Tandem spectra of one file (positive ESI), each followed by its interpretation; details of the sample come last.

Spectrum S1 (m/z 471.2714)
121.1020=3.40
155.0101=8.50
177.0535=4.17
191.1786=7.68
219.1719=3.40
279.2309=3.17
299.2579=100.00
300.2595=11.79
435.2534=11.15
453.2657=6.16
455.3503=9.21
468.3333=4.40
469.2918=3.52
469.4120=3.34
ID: Likely the lipid LPG 15:0 (C21H43O9P, [M+H]+). This scan alone may not settle the call. Confidence 0.70. Elutes at 7.1 min.
Assigned peaks: 299.2579 C18H35O3+ | 191.1786 C14H23+ | 177.0535 C10H9O3+ | 155.0101 C3H8O5P+

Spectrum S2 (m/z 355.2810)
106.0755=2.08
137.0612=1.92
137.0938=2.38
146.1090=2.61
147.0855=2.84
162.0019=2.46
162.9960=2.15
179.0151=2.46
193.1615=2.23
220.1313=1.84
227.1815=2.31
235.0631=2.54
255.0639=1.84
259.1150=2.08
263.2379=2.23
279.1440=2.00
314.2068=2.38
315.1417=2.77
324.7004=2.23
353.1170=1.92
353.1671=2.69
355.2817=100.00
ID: Ion formula probably C19H40NaO4+. This ion alone may not settle the call. Elutes at 7.9 min.

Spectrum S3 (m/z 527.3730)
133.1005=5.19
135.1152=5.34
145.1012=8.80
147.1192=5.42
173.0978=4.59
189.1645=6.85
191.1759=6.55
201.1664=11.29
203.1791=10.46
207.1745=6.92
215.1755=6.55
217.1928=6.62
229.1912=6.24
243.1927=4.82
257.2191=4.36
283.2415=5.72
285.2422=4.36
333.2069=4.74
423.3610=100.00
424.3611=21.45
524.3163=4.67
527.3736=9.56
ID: Ion C33H51O5+, likely [M+H]+ of C33H50O5; structure open. Confidence 0.74. Elutes at 7.8 min.
Assigned peaks: 527.3736 C33H51O5+ precursor | 423.3610 C30H47O+ | 333.2069 C20H29O4+ | 285.2422 C17H33O3+ | 283.2415 C21H31+ | 207.1745 C14H23O+ | 203.1791 C15H23+ | 189.1645 C14H21+ | 145.1012 C11H13+ | 133.1005 C10H13+
Chance of each structure for C33H50O5 [M+H]+: CC1(C)CCC2(COC(=O)CC(=O)O)CCC3(C)C(=CCC4C5(C)CCC(=O)C(C)(C)C5CCC43C)C2C1 (0.37) | something else (0.63)

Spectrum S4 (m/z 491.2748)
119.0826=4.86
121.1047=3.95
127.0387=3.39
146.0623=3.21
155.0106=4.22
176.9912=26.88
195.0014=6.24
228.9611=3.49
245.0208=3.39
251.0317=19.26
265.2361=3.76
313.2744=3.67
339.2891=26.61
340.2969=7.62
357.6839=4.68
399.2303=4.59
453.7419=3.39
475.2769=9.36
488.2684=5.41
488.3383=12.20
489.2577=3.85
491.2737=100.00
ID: Ion formula probably C22H45NaO8P+. This ion alone may not settle the call. Elutes at 7.9 min.

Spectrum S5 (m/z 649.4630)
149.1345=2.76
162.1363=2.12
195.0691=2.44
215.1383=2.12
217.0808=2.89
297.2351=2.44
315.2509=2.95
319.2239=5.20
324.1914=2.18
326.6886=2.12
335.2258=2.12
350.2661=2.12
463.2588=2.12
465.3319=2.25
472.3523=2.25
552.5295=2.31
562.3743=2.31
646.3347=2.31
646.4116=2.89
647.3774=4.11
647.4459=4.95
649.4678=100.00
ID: Ion formula probably C36H66NaO8+. This ion alone may not settle the call. Elutes at 8.0 min.

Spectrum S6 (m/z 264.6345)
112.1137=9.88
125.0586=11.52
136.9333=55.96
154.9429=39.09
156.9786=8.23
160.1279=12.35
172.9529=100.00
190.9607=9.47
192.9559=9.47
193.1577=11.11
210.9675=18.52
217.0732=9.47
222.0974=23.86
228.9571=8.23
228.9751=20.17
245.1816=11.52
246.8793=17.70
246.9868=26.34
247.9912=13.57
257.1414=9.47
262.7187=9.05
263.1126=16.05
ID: Likely inorganic or metal-containing ion. This scan alone may not settle the call. Confidence 0.78. Elutes at 7.2 min.

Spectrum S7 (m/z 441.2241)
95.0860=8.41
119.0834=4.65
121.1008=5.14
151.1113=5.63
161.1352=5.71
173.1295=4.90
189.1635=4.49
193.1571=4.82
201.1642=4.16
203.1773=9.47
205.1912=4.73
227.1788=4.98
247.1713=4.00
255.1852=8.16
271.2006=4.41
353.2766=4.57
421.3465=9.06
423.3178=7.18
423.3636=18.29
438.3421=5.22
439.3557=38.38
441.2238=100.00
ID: Ion formula probably C24H34NaO6+. Elutes at 7.7 min.

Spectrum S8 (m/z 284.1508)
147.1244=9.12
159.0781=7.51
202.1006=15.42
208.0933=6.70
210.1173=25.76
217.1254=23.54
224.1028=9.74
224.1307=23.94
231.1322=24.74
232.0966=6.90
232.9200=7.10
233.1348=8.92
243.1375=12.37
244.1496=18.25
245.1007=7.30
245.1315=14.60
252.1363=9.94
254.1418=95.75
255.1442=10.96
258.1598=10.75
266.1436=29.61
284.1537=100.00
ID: Losses from the precursor: C2H4O2 to 224.1307. By mass alone: 147.1244 C5H15N4O+. Elutes at 8.4 min.

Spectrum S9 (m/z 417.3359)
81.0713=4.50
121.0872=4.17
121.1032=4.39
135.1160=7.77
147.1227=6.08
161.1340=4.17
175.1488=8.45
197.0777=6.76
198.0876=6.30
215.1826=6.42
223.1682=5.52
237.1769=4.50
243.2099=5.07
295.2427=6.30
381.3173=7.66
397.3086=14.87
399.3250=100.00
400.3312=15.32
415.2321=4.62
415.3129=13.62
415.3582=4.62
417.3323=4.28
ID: Ion C27H45O3+, likely [M+H]+ of C27H44O3; structure open. Class: Steroids and steroid derivatives. Confidence 0.82. Elutes at 7.8 min.
Assigned peaks: 417.3323 C27H45O3+ precursor | 399.3250 C27H43O2+ loss of H2O | 243.2099 C18H27+ | 223.1682 C14H23O2+ | 175.1488 C13H19+ | 135.1160 C10H15+

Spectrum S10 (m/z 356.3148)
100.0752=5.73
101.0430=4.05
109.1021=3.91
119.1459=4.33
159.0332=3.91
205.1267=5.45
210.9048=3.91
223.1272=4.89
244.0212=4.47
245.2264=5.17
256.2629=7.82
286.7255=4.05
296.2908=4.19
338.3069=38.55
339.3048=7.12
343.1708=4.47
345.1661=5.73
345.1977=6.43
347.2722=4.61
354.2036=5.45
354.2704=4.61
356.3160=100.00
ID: Ion formula probably C21H42NO3+. Elutes at 7.0 min.

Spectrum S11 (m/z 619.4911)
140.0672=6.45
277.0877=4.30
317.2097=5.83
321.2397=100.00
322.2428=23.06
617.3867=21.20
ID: Ion formula probably C36H68NaO6+. Confidence 0.82. Elutes at 7.4 min.
Assigned peaks: 321.2397 C18H34NaO3+ | 317.2097 C20H29O3+

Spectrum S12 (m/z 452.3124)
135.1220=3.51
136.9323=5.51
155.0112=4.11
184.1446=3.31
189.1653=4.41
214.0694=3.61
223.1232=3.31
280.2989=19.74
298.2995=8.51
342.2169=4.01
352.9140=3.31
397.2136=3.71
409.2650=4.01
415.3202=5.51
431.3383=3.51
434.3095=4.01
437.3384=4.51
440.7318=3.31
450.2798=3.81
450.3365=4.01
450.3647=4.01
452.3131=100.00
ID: Ion formula probably C22H47NO6P+. This scan alone may not settle the call. Elutes at 7.9 min.

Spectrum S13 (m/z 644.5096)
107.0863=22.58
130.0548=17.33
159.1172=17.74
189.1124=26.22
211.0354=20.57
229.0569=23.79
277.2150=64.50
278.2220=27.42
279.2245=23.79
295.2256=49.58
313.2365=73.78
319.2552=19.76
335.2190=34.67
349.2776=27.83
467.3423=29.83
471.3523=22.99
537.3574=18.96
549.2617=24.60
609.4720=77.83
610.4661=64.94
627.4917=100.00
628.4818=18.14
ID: Ion formula probably C36H70NO8+. This ion alone may not settle the call. Elutes at 8.0 min.

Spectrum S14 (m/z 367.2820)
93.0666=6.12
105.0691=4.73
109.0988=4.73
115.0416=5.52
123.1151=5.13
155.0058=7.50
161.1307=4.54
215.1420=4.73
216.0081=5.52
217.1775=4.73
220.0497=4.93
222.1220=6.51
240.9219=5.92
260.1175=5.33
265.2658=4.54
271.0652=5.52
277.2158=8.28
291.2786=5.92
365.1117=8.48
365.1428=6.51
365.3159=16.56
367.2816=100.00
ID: Ion formula probably C20H40NaO4+. This ion alone may not settle the call. Elutes at 7.2 min.

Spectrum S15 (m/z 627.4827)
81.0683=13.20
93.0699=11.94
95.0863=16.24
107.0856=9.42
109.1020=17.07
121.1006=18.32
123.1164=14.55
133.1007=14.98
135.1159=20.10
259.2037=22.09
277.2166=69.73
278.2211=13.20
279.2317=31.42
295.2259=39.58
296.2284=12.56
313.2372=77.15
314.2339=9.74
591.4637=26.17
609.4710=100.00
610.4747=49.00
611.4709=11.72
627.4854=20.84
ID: Ion C36H67O8+, likely [M+H]+ of C36H66O8; structure open. Confidence 0.72. Elutes at 7.9 min.
Assigned peaks: 627.4854 C36H67O8+ precursor | 609.4710 C36H65O7+ loss of H2O | 313.2372 C18H33O4+ | 295.2259 C18H31O3+ | 279.2317 C18H31O2+ | 277.2166 C18H29O2+ | 135.1159 C10H15+ | 133.1007 C10H13+ | 123.1164 C9H15+ | 121.1006 C9H13+ | 109.1020 C8H13+ | 107.0856 C8H11+ | 95.0863 C7H11+ | 93.0699 C7H9+

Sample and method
Organism or sample type: Mus musculus
Acquired on: maXis
Material: feces
Treatment: poly I:C, Streptococcus
Project: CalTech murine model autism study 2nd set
